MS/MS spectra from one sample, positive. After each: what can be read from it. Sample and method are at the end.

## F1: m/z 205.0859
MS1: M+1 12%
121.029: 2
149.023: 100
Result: The ion is C12H13O3+. Estimated probability 0.99. RT 1.6 min. Energy setting: 30.
Fragment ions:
- 149.023 = C8H5O3+ (C4H8 lost)

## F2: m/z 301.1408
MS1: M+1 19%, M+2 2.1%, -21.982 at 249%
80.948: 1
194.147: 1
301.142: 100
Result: The ion is C16H22NaO4+. Another ion of the same compound would help confirm this. RT 1.8 min. Energy setting: 30.

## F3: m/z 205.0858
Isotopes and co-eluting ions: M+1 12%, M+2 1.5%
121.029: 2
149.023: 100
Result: The ion is C12H13O3+. Estimated probability 0.99. RT 1.8 min. Energy setting: 30.
Fragment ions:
- 149.023 = C8H5O3+ (C4H8 lost)

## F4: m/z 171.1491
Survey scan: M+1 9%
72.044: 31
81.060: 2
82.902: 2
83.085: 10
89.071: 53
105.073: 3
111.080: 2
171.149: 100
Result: Ion C9H19N2O+, likely [M+H]+ of C9H18N2O; structure open. Estimated probability 0.90. RT 1.8 min. Energy setting: 30.
Fragment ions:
- 171.149 = C9H19N2O+ precursor
- 89.071 = C3H9N2O+ (C6H10 lost)
- 83.085 = C6H11+ (C3H8N2O lost)
- 72.044 = C3H6NO+ (C6H13N lost)
Candidates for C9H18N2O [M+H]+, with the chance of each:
- 3-Cyclohexyl-1,1-dimethylurea, CN(C)C(=O)NC1CCCCC1 (23%)
- none of these (77%)

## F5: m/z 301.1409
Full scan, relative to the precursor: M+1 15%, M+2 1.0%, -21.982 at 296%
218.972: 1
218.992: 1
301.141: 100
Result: The ion is C16H22NaO4+. Another ion of the same compound would help confirm this. RT 1.8 min. Energy setting: 30.

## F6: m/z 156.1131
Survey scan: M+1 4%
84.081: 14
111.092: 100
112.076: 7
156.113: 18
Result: Ion C7H14N3O+, likely [M+H]+ of C7H13N3O; structure open. Likely class: Carboxylic acids and derivatives. Estimated probability 0.71. RT 1.8 min. Energy setting: 30.
Fragment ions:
- 156.113 = C7H14N3O+ precursor
- 112.076 = C6H10NO+ (CH4N2 lost)
- 111.092 = C6H11N2+ (CH3NO lost)
- 84.081 = C5H10N+ (C2H4N2O lost)

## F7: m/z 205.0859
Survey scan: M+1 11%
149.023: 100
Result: The ion is C12H13O3+. Estimated probability 0.99. RT 1.9 min. Energy setting: 30.
Fragment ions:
- 149.023 = C8H5O3+ (C4H8 lost)

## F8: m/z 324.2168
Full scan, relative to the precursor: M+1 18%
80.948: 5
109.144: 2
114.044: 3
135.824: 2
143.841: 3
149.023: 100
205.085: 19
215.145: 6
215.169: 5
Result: Ion C18H30NO4+, likely [M+NH4]+ of C18H26O4; structure open. Likely class: Benzene and substituted derivatives. This scan alone may not settle the call. Estimated probability 0.90. RT 1.9 min. Energy setting: 30.
Fragment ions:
- 149.023 = C8H5O3+

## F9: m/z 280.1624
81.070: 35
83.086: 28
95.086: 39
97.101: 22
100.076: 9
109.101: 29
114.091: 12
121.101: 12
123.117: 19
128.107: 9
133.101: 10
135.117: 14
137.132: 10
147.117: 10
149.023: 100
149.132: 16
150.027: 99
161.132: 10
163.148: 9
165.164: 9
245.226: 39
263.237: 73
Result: Ion C16H23O4+, likely [M+H]+ of C16H22O4; structure open. Likely class: Benzene and substituted derivatives. The selected precursor is its M+1 isotope peak. Estimated probability 0.72. The spectrum may be mixed. RT 1.9 min. Energy setting: 30.

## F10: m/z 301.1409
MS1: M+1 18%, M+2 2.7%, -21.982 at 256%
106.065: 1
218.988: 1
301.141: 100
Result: The ion is C16H22NaO4+. This scan alone may not settle the call. RT 2.0 min. Energy setting: 30.

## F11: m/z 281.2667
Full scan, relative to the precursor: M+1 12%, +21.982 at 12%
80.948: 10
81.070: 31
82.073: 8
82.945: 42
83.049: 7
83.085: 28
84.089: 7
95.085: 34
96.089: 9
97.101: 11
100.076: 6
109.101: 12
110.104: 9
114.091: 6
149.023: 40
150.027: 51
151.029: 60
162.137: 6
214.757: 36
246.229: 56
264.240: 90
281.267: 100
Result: The ion is C18H34NO+. The selected precursor is its M+1 isotope peak. RT 2.0 min. Energy setting: 30.

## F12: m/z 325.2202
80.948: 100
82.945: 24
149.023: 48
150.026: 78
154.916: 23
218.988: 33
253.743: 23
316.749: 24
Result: The ion is C18H30NO4+. The selected precursor is its M+1 isotope peak. The spectrum may be mixed. RT 2.0 min. Energy setting: 30.

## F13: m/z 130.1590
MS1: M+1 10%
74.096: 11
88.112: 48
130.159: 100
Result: The ion is C8H20N+. Likely class: Organonitrogen compounds. Estimated probability 1.00. RT 2.0 min. Energy setting: 30.
Fragment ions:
- 130.159 = C8H20N+ precursor
- 88.112 = C5H14N+ (C3H6 lost)
- 74.096 = C4H12N+ (C4H8 lost)

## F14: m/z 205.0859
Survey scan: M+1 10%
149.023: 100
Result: The ion is C12H13O3+. Estimated probability 0.99. RT 2.1 min. Energy setting: 30.
Fragment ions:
- 149.023 = C8H5O3+ (C4H8 lost)

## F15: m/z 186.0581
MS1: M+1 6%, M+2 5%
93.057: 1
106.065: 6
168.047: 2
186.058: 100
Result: Best ion formula, uncertain: C8H12NO2S+. The call may need more than this one scan. Estimated probability 0.73. RT 2.2 min. Energy setting: 30.
Fragment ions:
- 186.058 = C8H12NO2S+ precursor
- 168.047 = C8H10NOS+ (H2O lost)
- 106.065 = C7H8N+ (CH4O2S lost)
- 93.057 = C6H7N+•

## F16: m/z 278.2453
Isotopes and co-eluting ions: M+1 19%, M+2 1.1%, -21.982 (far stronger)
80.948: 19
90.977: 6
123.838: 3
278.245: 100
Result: The ion is C16H33NNaO+. Another ion of the same compound would help confirm this. RT 2.3 min. Energy setting: 30.

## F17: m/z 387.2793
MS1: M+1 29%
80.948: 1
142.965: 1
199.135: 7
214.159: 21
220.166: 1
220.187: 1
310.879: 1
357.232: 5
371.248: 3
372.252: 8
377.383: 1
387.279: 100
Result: Tentatively CC1=CC(C)(C)Nc2ccc(C(C)(C)c3ccc4c(c3)C(C)=CC(C)(C)N4)cc21 (C27H34N2, [M+H]+). Estimated probability 0.52. RT 2.3 min. Energy setting: 30.
Fragment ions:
- 387.279 = C27H35N2+ precursor
- 371.248 = C26H31N2+ (CH4 lost)
- 357.232 = C25H29N2+ (C2H6 lost)
- 214.159 = C15H20N+
- 199.135 = C14H17N+•
Candidates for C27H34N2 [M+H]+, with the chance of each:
- CC1=CC(C)(C)Nc2ccc(C(C)(C)c3ccc4c(c3)C(C)=CC(C)(C)N4)cc21 (52%)
- CC(C)(c1ccc2c3c1CCCN3CCC2)c1ccc2c3c1CCCN3CCC2 (6%)
- CC1=CC(C)(C)Nc2cc(C(C)(C)c3ccc4c(c3)NC(C)(C)C=C4C)ccc21 (4%)
- none of these (38%)

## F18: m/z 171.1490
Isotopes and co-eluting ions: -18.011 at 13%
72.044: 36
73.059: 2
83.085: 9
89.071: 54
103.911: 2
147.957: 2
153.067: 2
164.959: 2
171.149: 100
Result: Ion C9H19N2O+, likely [M+H]+ of C9H18N2O; structure open. Estimated probability 0.89. RT 2.3 min. Energy setting: 30.
Fragment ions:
- 171.149 = C9H19N2O+ precursor
- 89.071 = C3H9N2O+ (C6H10 lost)
- 83.085 = C6H11+ (C3H8N2O lost)
- 72.044 = C3H6NO+ (C6H13N lost)
Candidates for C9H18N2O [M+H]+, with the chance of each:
- 3-Cyclohexyl-1,1-dimethylurea, CN(C)C(=O)NC1CCCCC1 (23%)
- none of these (77%)

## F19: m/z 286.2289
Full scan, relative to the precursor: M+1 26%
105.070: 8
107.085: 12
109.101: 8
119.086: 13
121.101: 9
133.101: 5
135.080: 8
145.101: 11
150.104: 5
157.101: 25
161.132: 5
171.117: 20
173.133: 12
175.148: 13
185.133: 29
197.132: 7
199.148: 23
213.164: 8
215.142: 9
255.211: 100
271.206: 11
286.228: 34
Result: Low-mass fragments fit 173.133 C13H17+, 171.117 C13H15+, 157.101 C12H13+, 145.101 C11H13+, 121.101 C9H13+, 119.086 C9H11+, 109.101 C8H13+, 107.085 C8H11+, 105.070 C8H9+. Formula: undetermined. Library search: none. RT 2.4 min. Energy setting: 30.

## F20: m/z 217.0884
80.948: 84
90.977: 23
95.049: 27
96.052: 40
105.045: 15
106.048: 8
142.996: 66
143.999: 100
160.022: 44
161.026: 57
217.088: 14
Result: Mass differences fit C4H8 to 161.026. Low-mass fragments fit 95.049 C6H7O+. Formula: undetermined. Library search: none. RT 2.4 min. Energy setting: 30.

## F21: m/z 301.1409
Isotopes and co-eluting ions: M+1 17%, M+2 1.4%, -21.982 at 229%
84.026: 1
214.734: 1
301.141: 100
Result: The ion is C16H22NaO4+. Another ion of the same compound would help confirm this. RT 2.4 min. Energy setting: 30.

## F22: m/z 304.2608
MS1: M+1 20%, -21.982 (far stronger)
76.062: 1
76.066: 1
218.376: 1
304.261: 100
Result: The ion is C18H35NNaO+. Another ion of the same compound would help confirm this. RT 2.4 min. Energy setting: 30.

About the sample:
Source: Homo sapiens
Acquired on: Thermo Q Exactive HF hybrid Orbitrap
Material: iPSC-derived cardiomyocytes
Treatment: fatty acid supplementation
Mass range: lowmz
Method: reversed phase C18, positive mode
Genotype: HADHA mutant
Time: 12 days
Title: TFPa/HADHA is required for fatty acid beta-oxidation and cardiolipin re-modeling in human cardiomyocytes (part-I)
